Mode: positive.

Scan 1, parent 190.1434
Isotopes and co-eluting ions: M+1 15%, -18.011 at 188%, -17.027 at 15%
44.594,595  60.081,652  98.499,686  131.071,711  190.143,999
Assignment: Ion C9H20NO3+, likely [M+H]+ of C9H19NO3; structure open. Retention time: 5.8 min. Energy setting: 50.
Peak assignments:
  60.081 C3H10N+
  131.071 C6H11O3+
  190.143 precursor

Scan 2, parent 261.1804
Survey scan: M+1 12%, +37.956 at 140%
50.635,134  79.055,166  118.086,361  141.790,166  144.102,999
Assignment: Composition C12H25N2O4+; not identified further. Retention time: 5.8 min. Energy setting: 50.
Peak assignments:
  79.055 C6H7+
  118.086 C5H12NO2+
  144.102 C7H14NO2+

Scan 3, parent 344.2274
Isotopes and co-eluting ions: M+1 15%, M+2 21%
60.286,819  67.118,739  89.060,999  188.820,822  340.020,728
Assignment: [M+NH4]+ of C14H30O8; best candidate, uncertain: heptaethylene glycol, OCCOCCOCCOCCOCCOCCOCCO. Some main peaks are unassigned, so the spectrum may be mixed. Retention time: 5.8 min. Energy setting: 50.

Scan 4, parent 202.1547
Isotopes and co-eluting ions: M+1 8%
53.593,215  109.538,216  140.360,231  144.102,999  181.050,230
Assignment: Composition C9H20N3O2+; not identified further. This scan alone may not settle the call. Retention time: 5.8 min. Energy setting: 50.
Peak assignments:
  144.102 C7H14NO2+

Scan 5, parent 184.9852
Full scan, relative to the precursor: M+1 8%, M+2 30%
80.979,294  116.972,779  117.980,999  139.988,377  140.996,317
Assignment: Likely inorganic or metal-containing ion. Retention time: 5.8 min. Energy setting: 50.

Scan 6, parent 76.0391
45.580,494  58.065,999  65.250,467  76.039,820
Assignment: Composition C2H6NO2+; not identified further. This scan alone may not settle the call. Some main peaks are unassigned, so the spectrum may be mixed. Retention time: 5.8 min. Energy setting: 50.

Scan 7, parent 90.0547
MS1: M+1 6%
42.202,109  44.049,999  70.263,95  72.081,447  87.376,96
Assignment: [M+H]+ of C3H7NO2; best candidate, uncertain: Alanine, CC(N)C(=O)O. Likely class: Carboxylic acids and derivatives. Retention time: 5.8 min. Energy setting: 50.
Peak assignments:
  44.049 C2H6N+
Chance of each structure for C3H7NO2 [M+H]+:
  51% Alanine, CC(N)C(=O)O
  13% Sarcosine, CNCC(=O)O
  36% other

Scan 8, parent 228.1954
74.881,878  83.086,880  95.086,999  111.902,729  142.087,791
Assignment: Composition C13H26NO2+; not identified further. Retention time: 5.8 min. Energy setting: 50.

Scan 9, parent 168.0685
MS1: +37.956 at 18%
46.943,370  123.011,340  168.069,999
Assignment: Composition C5H14NO3S+; not identified further. This scan alone may not settle the call. Retention time: 5.8 min. Energy setting: 50.

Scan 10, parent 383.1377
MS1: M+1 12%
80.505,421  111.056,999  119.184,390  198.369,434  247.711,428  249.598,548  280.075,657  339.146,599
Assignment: Best ion formula, uncertain: C16H23N4O5S+. Retention time: 5.8 min. Energy setting: 50.

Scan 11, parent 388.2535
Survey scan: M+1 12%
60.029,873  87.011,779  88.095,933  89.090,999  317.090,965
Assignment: Best ion formula, uncertain: C16H38NO9+. This scan alone may not settle the call. Some main peaks are unassigned, so the spectrum may be mixed. Retention time: 5.8 min. Energy setting: 50.

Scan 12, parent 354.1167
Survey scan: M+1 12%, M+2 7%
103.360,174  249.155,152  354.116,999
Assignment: Composition C12H21KN5O5+; not identified further. Another ion of the same compound would help confirm this. Retention time: 5.8 min. Energy setting: 50.

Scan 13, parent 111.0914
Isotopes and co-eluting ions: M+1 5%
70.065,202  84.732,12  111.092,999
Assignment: Composition C6H11N2+; not identified further. This scan alone may not settle the call. Retention time: 5.8 min. Energy setting: 50.
Peak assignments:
  70.065 C4H8N+
  111.092 precursor

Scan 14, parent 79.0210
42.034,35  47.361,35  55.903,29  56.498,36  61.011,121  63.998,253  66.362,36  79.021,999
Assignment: Likely Dimethyl sulfoxide, C[S+](C)[O-] (C2H6OS, [M+H]+). Retention time: 5.8 min. Energy setting: 50.
Peak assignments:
  61.011 C2H5S+
  79.021 precursor
Chance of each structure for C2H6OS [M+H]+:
  88% Dimethyl sulfoxide, C[S+](C)[O-]
  12% other

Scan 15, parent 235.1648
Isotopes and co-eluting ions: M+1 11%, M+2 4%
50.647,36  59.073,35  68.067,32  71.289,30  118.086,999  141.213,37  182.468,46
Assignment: Composition C10H23N2O4+; not identified further. Retention time: 5.8 min. Energy setting: 50.
Peak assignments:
  118.086 C5H12NO2+

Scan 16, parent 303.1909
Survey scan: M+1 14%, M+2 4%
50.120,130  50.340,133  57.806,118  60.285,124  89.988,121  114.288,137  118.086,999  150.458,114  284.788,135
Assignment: Best ion formula, uncertain: C14H27N2O5+. Some main peaks are unassigned, so the spectrum may be mixed. Retention time: 5.8 min. Energy setting: 50.

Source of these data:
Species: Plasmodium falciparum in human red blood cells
Instrument: Thermo Orbitrap Exploris 240
Run details: health: infected; dose: 41 µM; material: red blood cells; time: 12 h; strain: PfD7-GFP; chromatography: HILIC; Atlantis Premier BEH Z-HILIC (100 x 2.1mm, 1.7um)
Dataset: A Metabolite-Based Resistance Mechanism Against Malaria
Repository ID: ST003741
